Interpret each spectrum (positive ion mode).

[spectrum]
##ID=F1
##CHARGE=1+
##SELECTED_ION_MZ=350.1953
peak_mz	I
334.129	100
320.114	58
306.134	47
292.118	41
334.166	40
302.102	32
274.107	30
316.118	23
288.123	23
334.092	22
Ion formula probably C19H28NO5+. Much of the strong signal is not assigned to this ion. Observed at 3.4 min.

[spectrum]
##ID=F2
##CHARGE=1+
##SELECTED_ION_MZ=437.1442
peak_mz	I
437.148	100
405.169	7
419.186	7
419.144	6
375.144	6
Ion formula probably C21H25O10+. A better scan would help confirm this. Observed at 3.4 min.

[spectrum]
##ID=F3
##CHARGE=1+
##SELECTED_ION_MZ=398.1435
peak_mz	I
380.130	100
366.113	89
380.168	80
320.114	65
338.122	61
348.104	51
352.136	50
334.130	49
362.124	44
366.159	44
Neutral losses: C2H4O2 to 338.122. Observed at 3.4 min.

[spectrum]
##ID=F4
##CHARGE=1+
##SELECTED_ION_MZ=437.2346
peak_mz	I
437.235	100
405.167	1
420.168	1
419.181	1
The ion is C18H38NaO10+. This ion alone may not settle the call. Observed at 3.5 min.

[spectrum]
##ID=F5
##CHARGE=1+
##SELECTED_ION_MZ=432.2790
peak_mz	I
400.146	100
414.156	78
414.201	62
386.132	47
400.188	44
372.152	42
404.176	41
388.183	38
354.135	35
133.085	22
The ion is C18H42NO10+. A better scan would help confirm this. Observed at 3.5 min.

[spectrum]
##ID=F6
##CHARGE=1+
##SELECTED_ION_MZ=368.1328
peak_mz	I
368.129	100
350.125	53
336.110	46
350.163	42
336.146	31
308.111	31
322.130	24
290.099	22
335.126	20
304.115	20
Neutral losses: C2H4O2 to 308.111. Observed at 3.5 min.

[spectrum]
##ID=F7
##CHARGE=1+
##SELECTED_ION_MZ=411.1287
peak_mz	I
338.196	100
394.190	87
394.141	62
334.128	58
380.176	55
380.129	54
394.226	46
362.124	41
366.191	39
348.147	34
Ion formula probably C19H23O10+. A better scan would help confirm this. Observed at 3.5 min.

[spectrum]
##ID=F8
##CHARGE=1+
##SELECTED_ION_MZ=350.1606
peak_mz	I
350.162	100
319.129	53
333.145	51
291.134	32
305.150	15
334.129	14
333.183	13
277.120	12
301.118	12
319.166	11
Unassigned. Observed at 3.5 min.

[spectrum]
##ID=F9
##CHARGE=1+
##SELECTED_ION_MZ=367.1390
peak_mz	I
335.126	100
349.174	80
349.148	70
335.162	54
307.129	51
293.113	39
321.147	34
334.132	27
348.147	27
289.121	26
Reads as metal adduct ion. Estimated probability 0.51. Observed at 3.5 min.

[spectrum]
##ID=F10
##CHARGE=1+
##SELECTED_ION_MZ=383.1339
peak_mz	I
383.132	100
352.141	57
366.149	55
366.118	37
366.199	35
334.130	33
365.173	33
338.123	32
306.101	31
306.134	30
Reads as metal adduct ion. Estimated probability 0.54. Observed at 3.5 min.

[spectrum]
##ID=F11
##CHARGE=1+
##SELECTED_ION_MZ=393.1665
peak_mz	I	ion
393.164	100	C22H26NaO5+ (precursor)
375.155	10	C22H24NaO4+
361.139	9	C21H22NaO4+
333.144	5	C20H22NaO3+
375.116	4
319.129	3	C19H20NaO3+
343.129	3
375.194	3
347.158	3
333.108	3	C19H18NaO4+
Ion formula probably C22H26NaO5+. A better scan would help confirm this. Estimated probability 0.72. Observed at 3.5 min.

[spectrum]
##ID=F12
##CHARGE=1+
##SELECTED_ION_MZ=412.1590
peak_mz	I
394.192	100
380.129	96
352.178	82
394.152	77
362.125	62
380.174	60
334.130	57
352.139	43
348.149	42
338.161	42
Ion formula probably C19H26NO9+. Observed at 3.5 min.

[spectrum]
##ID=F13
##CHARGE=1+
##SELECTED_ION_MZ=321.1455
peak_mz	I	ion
321.145	100	C16H21N2O5+ (precursor)
304.117	94	C16H18NO5+
290.102	64	C15H16NO5+
276.123	62	C15H18NO4+
262.106	58	C14H16NO4+
304.160	58
294.134	31
244.096	26	C14H14NO3+
304.081	24
258.113	20
Ion formula probably C16H21N2O5+. Estimated probability 0.65. Observed at 3.6 min.

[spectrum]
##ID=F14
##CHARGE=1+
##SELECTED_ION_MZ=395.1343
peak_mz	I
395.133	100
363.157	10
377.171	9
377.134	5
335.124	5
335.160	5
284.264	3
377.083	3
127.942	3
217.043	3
Ion formula probably C19H23O9+. A better scan would help confirm this. Observed at 3.6 min.

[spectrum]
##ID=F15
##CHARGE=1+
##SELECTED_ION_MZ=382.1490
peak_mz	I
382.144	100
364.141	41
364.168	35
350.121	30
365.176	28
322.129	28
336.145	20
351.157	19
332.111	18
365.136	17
Neutral losses: CH4O to 350.121. Observed at 3.6 min.

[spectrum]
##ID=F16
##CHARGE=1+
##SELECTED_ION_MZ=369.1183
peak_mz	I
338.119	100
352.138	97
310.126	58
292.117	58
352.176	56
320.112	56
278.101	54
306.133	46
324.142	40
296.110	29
Ion formula probably C17H21O9+. A better scan would help confirm this. Observed at 3.7 min.

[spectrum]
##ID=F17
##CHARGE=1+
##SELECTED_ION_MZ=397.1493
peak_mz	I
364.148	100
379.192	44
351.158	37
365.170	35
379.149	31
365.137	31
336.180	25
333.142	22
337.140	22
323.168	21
Reads as metal adduct ion. A better scan would help confirm this. Estimated probability 0.69. Observed at 3.7 min.

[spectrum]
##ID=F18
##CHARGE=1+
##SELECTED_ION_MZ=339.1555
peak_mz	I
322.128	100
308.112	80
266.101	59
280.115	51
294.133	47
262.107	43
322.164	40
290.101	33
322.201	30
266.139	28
Reads as metal adduct ion. Estimated probability 0.58. Observed at 3.7 min.

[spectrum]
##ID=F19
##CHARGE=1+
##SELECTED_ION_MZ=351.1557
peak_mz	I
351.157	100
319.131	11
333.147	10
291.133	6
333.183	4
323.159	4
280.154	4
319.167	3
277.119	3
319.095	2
Reads as metal adduct ion. Estimated probability 0.54. Observed at 3.7 min.

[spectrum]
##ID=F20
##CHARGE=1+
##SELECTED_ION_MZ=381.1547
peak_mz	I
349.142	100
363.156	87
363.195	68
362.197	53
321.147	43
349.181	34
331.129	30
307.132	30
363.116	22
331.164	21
Ion formula probably C19H25O8+. A better scan would help confirm this. Observed at 3.7 min.

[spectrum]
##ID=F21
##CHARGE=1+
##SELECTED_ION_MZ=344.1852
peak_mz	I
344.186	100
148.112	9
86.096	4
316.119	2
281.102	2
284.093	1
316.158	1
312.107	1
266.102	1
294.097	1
The ion is C20H26NO4+. A better scan would help confirm this. Observed at 3.8 min.

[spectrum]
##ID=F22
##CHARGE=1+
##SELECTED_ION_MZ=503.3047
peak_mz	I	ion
89.059	100	C4H9O2+
133.085	70	C6H13O3+
177.111	13	C8H17O4+
485.160	12
471.187	12
485.202	10
87.044	9	C4H7O2+
107.070	9	C4H11O3+
471.139	9
467.184	8
Likely undecaethylene glycol, OCCOCCOCCOCCOCCOCCOCCOCCOCCOCCOCCO (C22H46O12, [M+H]+). Estimated probability 0.85. Observed at 3.8 min.
Structure candidates for C22H46O12 [M+H]+, most likely first: undecaethylene glycol, OCCOCCOCCOCCOCCOCCOCCOCCOCCOCCOCCO 85%; something else 15%

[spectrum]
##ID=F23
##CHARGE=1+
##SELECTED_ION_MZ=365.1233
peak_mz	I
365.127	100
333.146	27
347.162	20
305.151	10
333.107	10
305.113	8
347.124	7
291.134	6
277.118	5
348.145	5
Ion formula probably C18H21O8+. A better scan would help confirm this. Observed at 3.8 min.

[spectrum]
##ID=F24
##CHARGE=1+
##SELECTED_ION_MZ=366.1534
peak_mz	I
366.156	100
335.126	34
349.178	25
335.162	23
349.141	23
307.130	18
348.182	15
Ion formula probably C18H24NO7+. A better scan would help confirm this. Observed at 3.9 min.

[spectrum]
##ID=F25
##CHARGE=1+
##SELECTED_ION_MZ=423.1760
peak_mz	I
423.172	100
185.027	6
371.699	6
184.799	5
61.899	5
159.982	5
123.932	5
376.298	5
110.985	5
Ion formula probably C20H27N2O8+. A better scan would help confirm this. Observed at 3.9 min.

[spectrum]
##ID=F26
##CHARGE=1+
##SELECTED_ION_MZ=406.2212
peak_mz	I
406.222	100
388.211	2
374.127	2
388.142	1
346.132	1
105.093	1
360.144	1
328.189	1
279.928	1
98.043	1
Ion formula probably C22H32NO6+. Observed at 3.9 min.

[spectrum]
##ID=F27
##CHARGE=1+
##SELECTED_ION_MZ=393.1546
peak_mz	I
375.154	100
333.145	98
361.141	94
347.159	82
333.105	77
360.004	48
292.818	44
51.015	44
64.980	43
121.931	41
Ion formula probably C20H25O8+. A better scan would help confirm this. Observed at 4.0 min.

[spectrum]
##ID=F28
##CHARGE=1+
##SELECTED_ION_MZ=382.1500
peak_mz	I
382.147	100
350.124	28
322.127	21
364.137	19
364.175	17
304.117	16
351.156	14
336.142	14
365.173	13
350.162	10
Neutral losses: CH4O to 350.124, C2H4O2 to 322.127. Observed at 4.0 min.

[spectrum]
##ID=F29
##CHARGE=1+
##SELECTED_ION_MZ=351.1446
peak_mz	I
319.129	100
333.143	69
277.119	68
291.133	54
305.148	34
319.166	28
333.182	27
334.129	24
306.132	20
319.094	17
Ion formula probably C18H23O7+. A better scan would help confirm this. Observed at 4.0 min.

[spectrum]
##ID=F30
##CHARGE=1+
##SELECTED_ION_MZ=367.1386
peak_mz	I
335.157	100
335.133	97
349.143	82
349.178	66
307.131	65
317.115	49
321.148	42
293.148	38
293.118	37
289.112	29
The ion is C18H23O8+. A better scan would help confirm this. Observed at 4.1 min.

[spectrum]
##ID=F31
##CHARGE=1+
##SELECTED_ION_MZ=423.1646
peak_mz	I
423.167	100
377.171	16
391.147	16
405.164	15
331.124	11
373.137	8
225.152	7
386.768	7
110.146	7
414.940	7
Ion formula probably C21H27O9+. A better scan would help confirm this. Observed at 4.2 min.

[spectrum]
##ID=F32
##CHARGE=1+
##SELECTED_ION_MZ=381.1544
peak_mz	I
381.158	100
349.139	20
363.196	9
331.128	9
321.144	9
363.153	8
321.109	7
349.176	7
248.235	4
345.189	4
Ion formula probably C19H25O8+. A better scan would help confirm this. Observed at 4.2 min.

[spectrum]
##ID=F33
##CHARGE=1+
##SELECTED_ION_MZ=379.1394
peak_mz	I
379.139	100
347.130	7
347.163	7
Ion formula probably C19H23O8+. A better scan would help confirm this. Observed at 4.3 min.

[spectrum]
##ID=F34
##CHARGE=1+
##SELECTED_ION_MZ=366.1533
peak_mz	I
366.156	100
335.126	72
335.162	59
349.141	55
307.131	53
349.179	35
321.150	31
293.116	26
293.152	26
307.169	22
Reads as calcium adduct ion (CaC15H29NO5Na+). Estimated probability 0.69. Observed at 4.3 min.

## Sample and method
Source given for the study: environmental samples
Mass spectrometer: Q Exactive
Material: deep seawater dissolved organic matter
Setting: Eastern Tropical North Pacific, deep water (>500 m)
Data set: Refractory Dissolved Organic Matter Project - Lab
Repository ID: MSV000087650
